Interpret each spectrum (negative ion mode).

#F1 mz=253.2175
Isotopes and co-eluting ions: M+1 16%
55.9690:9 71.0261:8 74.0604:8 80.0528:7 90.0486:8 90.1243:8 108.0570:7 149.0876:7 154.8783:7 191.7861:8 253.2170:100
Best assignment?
Best ion formula, uncertain: C16H29O2-. tR 1263 s. Collision energy 35.

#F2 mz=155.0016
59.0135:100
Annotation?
Best ion formula, uncertain: C3H7O5S-. This spectrum alone may not be enough to confirm it. Estimated probability 0.79. tR 1268 s. Collision energy 35.
Ranked candidates for C3H8O5S [M-H]-: LLQ, O=S(=O)(O)CC(O)CO: 0.45 | 2,2-dihydroxypropane-1-sulfonic acid, CC(O)(O)CS(=O)(=O)O: 0.03 | none of these: 0.52
Peak formulas, by exact mass: 59.0135: C2H3O2- (CH4O3S lost)

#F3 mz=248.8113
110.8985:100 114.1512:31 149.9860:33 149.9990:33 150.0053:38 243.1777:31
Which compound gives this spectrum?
Likely inorganic or metal-containing ion. This scan alone may not settle the call. Estimated probability 0.78. tR 1269 s. Collision energy 35.

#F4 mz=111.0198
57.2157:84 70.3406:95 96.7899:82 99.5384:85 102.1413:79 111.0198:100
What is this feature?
Ion formula C4H3N2O2-; adduct and structure open. This scan alone may not settle the call. Some main peaks are unassigned, so the spectrum may be mixed. The spectrum may be mixed. tR 1264 s. Collision energy 35.

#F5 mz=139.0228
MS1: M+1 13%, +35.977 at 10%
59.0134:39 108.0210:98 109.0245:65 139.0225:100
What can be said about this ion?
Ion formula C6H4NO3-; adduct and structure open. What was isolated is the M+1 isotope of that ion. tR 1267 s. Collision energy 35.

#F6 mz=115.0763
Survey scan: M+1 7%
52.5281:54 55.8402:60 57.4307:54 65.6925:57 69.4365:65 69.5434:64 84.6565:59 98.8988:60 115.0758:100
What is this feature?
Best ion formula, uncertain: C6H11O2-. This scan alone may not settle the call. Some main peaks are unassigned, so the spectrum may be mixed. tR 1266 s. Collision energy 35.

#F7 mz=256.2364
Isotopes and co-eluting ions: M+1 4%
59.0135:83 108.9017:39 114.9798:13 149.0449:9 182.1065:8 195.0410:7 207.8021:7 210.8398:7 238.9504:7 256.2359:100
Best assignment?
Best ion formula, uncertain: C16H31O2-. What was isolated is the M+1 isotope of that ion. Estimated probability 0.90. tR 1264 s. Collision energy 35.

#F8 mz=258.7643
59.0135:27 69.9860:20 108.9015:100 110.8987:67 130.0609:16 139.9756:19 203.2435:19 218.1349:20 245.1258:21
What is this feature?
Likely inorganic or metal-containing ion. This scan alone may not settle the call. Estimated probability 0.78. tR 1270 s. Collision energy 35.

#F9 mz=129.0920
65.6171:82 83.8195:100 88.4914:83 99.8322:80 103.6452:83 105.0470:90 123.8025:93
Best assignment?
Best ion formula, uncertain: C7H13O2-. This scan alone may not settle the call. Some main peaks are unassigned, so the spectrum may be mixed. The spectrum may be mixed. tR 1270 s. Collision energy 35.

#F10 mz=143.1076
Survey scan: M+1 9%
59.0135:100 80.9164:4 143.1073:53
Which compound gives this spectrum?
C8H15O2-; most likely C8H16O2 as [M-H]-. No structure assigned. Estimated probability 0.85. tR 1262 s. Collision energy 35.
Ranked candidates for C8H16O2 [M-H]-: octanoate, CCCCCCCC(=O)O: 0.27 | Hexyl acetate, CCCCCCOC(C)=O: 0.06 | none of these: 0.67
Peak formulas, by exact mass: 59.0135: C2H3O2- (C6H12 lost) | 143.1073: precursor

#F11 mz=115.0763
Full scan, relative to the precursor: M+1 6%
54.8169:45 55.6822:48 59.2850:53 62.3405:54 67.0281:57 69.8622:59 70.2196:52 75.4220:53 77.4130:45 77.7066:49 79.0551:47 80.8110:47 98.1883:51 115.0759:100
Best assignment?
Best ion formula, uncertain: C6H11O2-. This scan alone may not settle the call. Some main peaks are unassigned, so the spectrum may be mixed. tR 1271 s. Collision energy 35.

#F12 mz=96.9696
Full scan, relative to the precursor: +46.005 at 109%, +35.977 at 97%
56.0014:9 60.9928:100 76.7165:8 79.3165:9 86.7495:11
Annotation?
Best ion formula, uncertain: CH2ClO3-. This scan alone may not settle the call. Estimated probability 0.88. tR 1268 s. Collision energy 35.
Peak formulas, by exact mass: 60.9928: CHO3- (HCl lost)

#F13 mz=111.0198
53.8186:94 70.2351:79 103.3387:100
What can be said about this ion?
Ion formula C4H3N2O2-; adduct and structure open. This scan alone may not settle the call. Some main peaks are unassigned, so the spectrum may be mixed. The spectrum may be mixed. tR 1270 s. Collision energy 35.

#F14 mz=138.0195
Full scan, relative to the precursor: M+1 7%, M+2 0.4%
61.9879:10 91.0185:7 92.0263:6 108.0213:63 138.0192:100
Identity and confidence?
Ion formula C6H4NO3-; adduct and structure open. tR 1271 s. Collision energy 35.

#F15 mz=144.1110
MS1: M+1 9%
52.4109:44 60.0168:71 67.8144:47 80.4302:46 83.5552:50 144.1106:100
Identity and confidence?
Best ion formula, uncertain: C8H15O2-. What was isolated is the M+1 isotope of that ion. tR 1266 s. Collision energy 35.

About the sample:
Species: Vibrio cholerae
Mass spectrometer: Thermo Fusion Orbitrap
Strain: N16961 background
Material: bacterial cells
Method: hilic neg
Sample: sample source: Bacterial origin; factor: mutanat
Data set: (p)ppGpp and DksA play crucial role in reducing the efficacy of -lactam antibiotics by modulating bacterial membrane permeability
